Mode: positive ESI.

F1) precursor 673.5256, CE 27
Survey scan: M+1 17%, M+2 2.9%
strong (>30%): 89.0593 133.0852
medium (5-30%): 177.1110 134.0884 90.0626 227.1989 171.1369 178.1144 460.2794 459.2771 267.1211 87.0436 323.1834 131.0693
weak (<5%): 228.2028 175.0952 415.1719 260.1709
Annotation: C34H74NO11+; most likely C34H70O11 as [M+NH4]+. No structure assigned. What was isolated is the M+1 isotope of that ion. Confidence 0.83. Eluted at 4.9 min.

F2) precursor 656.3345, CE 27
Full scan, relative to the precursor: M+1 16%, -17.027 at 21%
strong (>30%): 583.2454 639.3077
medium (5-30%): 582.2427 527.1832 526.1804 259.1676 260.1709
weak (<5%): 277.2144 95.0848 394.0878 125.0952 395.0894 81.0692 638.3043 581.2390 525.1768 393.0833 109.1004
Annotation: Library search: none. Candidate ion formulas, none certain: C38H46N3O7+ (98% of fragment height). Neutral losses: NH3 to 639.3077. Eluted at 4.9 min.

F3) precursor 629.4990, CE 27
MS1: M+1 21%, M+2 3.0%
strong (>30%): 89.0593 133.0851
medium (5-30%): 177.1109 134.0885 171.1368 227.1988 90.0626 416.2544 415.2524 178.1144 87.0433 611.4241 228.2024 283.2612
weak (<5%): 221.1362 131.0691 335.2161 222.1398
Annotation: Tentatively CCCCCCCCCCCCCCOCCOCCOCCOCCOCCOCCOCCOCCOCCO or a related isomer (C32H66O10, [M+NH4]+). Likely class: Organooxygen compounds. What was isolated is the M+1 isotope of that ion. Confidence 0.59. Eluted at 4.9 min.

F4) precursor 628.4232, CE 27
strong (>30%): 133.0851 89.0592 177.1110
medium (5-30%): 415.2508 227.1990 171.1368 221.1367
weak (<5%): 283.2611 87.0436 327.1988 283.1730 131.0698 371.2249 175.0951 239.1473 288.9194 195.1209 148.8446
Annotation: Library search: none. Candidate ion formulas, none certain: C34H62NO7S+ (96% of fragment height). Low-mass fragments fit 89.0592 C4H9O2+. Often a marker: 89.0592 (polyethylene glycol unit); isomers are possible. The spectrum may be mixed. Eluted at 4.9 min.

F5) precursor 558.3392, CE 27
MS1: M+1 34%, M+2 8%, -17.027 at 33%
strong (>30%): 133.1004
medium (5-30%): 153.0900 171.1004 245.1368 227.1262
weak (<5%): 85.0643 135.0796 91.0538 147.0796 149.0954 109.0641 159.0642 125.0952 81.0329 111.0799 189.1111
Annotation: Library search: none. Candidate ion formulas, none certain: C25H53NO10P+ (100% of fragment height); C30H49NNaO7+ (100% of fragment height); C32H48NO7+ (100% of fragment height). Low-mass fragments fit 133.1004 C10H13+. Eluted at 4.9 min.

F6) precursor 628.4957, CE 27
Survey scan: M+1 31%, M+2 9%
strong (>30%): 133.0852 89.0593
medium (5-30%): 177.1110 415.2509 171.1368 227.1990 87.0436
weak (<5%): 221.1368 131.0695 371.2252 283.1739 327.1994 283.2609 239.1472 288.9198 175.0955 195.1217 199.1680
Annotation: Tentatively CCCCCCCCCCCCCCOCCOCCOCCOCCOCCOCCOCCOCCOCCO or a related isomer (C32H66O10, [M+NH4]+). Likely class: Organooxygen compounds. Confidence 0.65. Eluted at 5.0 min.
Ranked candidates for C32H66O10 [M+NH4]+: CCCCCCCCCCCCCCOCCOCCOCCOCCOCCOCCOCCOCCOCCO, p=65% | not listed, p=35%
Fragment ions: 87.0436 C4H7O2+ | 89.0593 C4H9O2+ | 133.0852 C6H13O3+ | 171.1368 C10H19O2+ | 177.1110 C8H17O4+ | 221.1368 C10H21O5+ | 227.1990 C14H27O2+ | 415.2509 C18H39O10+

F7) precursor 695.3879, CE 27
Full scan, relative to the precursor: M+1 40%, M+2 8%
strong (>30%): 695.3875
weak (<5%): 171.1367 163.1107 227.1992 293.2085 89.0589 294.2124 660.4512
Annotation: [M+K]+ of C39H60O8; best candidate, uncertain: CC(C)(C)c1cc(CCC(=O)OCC(CO)(CO)COC(=O)CCc2cc(C(C)(C)C)c(O)c(C(C)(C)C)c2)cc(C(C)(C)C)c1O. Likely class: Benzene and substituted derivatives. Another ion of the same compound would help confirm this. Confidence 0.69. Eluted at 5.0 min.
Fragment ions: 163.1107 C11H15O+ | 171.1367 C10H19O2+ | 227.1992 C14H27O2+ | 293.2085 C18H29O3+ | 695.3875 C39H60KO8+ precursor

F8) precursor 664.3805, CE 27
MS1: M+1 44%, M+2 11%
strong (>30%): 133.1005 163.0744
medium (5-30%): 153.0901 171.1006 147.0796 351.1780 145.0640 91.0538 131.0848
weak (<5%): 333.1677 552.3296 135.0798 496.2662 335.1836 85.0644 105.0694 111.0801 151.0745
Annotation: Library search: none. Candidate ion formulas, none certain: C32H59NO11P+ (100% of fragment height). Low-mass fragments fit 133.1005 C10H13+, 131.0848 C10H11+, 91.0538 C7H7+. Eluted at 5.0 min.

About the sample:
Source: Helicoverpa armigera
Instrument: Thermo Fusion Tribrid Orbitrap
Medium: artificial diet
Material: whole larvae
Method: positive mode
Treatment: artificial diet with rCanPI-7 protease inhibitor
Time: mid response (12-24 h)
This injection: sample source: Mid
Project: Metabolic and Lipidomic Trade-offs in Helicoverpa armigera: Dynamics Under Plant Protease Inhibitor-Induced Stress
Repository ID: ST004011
